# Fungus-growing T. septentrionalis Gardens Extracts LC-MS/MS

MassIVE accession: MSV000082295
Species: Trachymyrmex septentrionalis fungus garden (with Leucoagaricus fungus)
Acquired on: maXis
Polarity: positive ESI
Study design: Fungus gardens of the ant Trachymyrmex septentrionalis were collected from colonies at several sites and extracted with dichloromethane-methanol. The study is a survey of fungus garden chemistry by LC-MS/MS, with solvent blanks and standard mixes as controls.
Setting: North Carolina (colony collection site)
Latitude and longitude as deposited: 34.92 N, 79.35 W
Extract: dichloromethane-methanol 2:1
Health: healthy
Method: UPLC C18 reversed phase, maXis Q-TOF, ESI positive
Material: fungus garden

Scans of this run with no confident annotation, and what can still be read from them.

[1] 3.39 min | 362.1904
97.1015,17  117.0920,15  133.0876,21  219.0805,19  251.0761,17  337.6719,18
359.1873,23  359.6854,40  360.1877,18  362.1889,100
Small ions: 117.0920 C6H13O2+, 97.1015 C7H13+. No confident formula. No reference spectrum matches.

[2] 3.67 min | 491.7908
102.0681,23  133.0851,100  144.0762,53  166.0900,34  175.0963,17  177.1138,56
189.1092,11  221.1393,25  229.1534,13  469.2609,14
Small ions: 144.0762 C5H10N3O2+. No confident formula. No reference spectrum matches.

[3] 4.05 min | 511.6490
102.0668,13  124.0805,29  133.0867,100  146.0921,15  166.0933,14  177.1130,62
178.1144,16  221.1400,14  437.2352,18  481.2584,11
Small ions: 133.0867 C6H13O3+. No confident formula. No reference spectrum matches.
